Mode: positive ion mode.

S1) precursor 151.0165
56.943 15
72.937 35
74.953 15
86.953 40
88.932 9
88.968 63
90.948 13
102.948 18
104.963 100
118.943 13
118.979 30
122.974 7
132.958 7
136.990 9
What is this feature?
Reads as inorganic or metal-containing ion. The spectrum may be mixed. tR 7.9 min. Energy setting: 32.

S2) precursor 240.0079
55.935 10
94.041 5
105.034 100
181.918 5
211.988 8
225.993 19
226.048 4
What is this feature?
Ranked ion formulas (unconfirmed): C8H6N3O4S+ (42% of fragment height). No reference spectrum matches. tR 8.0 min. Energy setting: 32.

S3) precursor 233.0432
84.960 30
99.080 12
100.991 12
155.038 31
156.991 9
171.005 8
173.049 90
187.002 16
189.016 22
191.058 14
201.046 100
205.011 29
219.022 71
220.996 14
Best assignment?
Formula: undetermined. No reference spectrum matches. The spectrum may be mixed. tR 8.0 min. Energy setting: 32.

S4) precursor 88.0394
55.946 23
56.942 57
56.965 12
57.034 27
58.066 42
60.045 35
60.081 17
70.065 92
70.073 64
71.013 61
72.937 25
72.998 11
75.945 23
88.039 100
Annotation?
Ion C3H6NO2+, likely [M+H]+ of C3H5NO2; structure open. The spectrum may be mixed. tR 8.0 min. Energy setting: 32.

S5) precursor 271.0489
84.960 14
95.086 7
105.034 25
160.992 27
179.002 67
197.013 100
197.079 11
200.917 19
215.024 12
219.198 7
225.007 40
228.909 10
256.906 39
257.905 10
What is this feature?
Neutral losses: C2H6O to 225.007. Small ions: 95.086 C7H11+. Formula: undetermined. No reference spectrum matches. tR 8.0 min. Energy setting: 32.

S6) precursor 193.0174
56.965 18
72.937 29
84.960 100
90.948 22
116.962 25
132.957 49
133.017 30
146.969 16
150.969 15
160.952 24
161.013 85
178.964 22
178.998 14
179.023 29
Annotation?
Reads as inorganic or metal-containing ion. The spectrum may be mixed. tR 8.0 min. Energy setting: 32.

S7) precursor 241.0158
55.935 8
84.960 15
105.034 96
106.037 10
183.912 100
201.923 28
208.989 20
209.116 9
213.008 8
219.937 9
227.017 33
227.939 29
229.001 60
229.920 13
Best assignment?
Likely iron adduct ion: FeC6H16NO3Cl+. The spectrum may be mixed. tR 8.0 min. Energy setting: 32.

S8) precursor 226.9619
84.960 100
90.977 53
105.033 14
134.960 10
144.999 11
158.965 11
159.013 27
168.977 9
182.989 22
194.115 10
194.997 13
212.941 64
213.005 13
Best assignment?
Reads as inorganic or metal-containing ion. The spectrum may be mixed. tR 8.0 min. Energy setting: 32.

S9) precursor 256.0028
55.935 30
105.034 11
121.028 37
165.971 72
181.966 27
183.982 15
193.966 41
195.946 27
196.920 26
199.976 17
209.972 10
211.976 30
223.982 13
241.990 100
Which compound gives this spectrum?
Reads as inorganic or metal-containing ion. tR 8.1 min. Energy setting: 32.

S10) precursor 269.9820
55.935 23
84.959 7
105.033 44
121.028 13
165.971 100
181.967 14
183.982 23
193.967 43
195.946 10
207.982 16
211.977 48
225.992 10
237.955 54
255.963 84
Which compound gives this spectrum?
Reads as inorganic or metal-containing ion. tR 8.1 min. Energy setting: 32.

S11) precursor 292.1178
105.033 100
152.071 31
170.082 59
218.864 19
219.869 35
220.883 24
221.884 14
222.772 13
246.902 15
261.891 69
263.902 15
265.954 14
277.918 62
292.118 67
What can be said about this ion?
Ion formula probably C15H18NO5+. Some main peaks are unassigned, so the spectrum may be mixed. tR 8.1 min. Energy setting: 32.

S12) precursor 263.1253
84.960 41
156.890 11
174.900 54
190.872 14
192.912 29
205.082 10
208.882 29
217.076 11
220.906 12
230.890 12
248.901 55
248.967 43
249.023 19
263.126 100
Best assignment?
Reads as inorganic or metal-containing ion. The spectrum may be mixed. tR 8.1 min. Energy setting: 32.

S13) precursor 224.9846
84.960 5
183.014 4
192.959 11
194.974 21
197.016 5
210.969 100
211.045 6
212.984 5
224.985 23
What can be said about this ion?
Reads as inorganic or metal-containing ion. The spectrum may be mixed. tR 8.1 min. Energy setting: 32.

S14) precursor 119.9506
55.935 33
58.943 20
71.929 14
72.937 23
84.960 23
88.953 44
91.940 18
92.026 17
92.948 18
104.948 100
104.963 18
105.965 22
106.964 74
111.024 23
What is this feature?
Reads as inorganic or metal-containing ion. The spectrum may be mixed. tR 8.1 min. Energy setting: 32.

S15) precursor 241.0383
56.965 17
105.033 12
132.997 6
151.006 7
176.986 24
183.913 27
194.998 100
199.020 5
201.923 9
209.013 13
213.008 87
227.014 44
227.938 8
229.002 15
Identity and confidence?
Neutral losses: C2H4 to 213.008, CH4O to 209.013. Formula: undetermined. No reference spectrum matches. tR 8.1 min. Energy setting: 32.

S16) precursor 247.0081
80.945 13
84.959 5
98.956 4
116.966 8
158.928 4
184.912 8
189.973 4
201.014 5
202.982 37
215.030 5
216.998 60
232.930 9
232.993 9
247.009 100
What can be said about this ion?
Reads as inorganic or metal-containing ion. tR 8.1 min. Energy setting: 32.

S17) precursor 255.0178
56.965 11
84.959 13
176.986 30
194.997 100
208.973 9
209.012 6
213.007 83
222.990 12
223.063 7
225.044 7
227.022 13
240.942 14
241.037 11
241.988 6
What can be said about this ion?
Neutral losses: CO to 227.022, C2H2O to 213.007, C2H4O2 to 194.997. Formula: undetermined. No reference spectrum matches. tR 8.1 min. Energy setting: 32.

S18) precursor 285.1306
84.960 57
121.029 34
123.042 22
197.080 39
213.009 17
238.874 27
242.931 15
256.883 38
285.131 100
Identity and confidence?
Ion formula probably C12H22NaO6+. A better scan would help confirm this. tR 8.1 min. Energy setting: 32.

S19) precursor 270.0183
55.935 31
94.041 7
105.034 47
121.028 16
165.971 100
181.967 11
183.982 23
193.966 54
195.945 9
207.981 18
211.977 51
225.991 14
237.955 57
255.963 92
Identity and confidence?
Reads as inorganic or metal-containing ion. The spectrum may be mixed. tR 8.1 min. Energy setting: 32.

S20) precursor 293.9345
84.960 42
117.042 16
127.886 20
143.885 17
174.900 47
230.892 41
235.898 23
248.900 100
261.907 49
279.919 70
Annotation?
Reads as inorganic or metal-containing ion. tR 8.1 min. Energy setting: 32.

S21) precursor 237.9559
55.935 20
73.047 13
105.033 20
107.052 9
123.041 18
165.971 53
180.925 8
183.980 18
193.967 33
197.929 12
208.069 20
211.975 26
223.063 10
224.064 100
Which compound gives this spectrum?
Neutral losses: CO2 to 193.967. Formula: undetermined. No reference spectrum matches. The spectrum may be mixed. tR 8.1 min. Energy setting: 32.

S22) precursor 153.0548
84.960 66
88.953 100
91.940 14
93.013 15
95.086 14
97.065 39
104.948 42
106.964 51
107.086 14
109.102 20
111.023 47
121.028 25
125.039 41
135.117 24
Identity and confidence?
Ion formula probably C8H9O3+. This spectrum alone may not be enough to confirm it. Some main peaks are unassigned, so the spectrum may be mixed. The spectrum may be mixed. tR 8.1 min. Energy setting: 32.

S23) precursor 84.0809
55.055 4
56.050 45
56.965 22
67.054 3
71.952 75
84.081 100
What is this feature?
Ion formula C5H10N+; adduct and structure open. The spectrum may be mixed. tR 8.1 min. Energy setting: 32.

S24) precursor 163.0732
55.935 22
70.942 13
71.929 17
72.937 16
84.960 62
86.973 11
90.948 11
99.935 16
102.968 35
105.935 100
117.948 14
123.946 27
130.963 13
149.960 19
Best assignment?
Reads as inorganic or metal-containing ion. The spectrum may be mixed. tR 8.1 min. Energy setting: 32.

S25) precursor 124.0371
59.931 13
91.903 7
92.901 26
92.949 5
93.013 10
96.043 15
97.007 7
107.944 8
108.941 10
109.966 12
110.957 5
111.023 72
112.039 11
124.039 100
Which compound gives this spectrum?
Formula: undetermined. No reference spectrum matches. The spectrum may be mixed. tR 8.1 min. Energy setting: 32.

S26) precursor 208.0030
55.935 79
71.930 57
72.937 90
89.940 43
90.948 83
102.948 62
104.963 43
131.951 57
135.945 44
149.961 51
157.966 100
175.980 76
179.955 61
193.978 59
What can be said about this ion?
Reads as inorganic or metal-containing ion. The spectrum may be mixed. tR 8.1 min. Energy setting: 32.

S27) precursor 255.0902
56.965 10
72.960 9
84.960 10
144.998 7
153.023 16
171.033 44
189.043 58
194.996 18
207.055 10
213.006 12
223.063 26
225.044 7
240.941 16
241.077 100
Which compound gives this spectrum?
Reads as metal adduct ion. tR 8.1 min. Energy setting: 32.

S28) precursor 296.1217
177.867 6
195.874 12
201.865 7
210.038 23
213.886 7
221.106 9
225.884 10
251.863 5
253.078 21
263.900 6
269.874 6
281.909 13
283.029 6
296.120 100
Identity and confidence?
[M+H]+ of C17H17N3S: c1ccc2c(c1)N=C(N1CCNCC1)c1ccccc1S2, or an isomer much like it. tR 8.1 min. Energy setting: 32.

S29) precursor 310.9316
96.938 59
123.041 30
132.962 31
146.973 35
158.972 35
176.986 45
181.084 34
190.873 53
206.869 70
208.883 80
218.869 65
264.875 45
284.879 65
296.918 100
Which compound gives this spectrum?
Reads as inorganic or metal-containing ion. The spectrum may be mixed. tR 8.1 min. Energy setting: 32.

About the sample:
Organism or sample type: Homo sapiens
MS platform: Thermo Q Exactive HF-X Orbitrap
Study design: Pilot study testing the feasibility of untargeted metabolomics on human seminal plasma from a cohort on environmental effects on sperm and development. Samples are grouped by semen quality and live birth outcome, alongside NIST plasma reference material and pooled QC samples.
This injection: material: NIST SRM 1950 blood plasma; run type: standard; chromatography: Reversed phase; Acquity UPLC HSS T3 C18 (100 x 2.1mm, 1.8um)
Title: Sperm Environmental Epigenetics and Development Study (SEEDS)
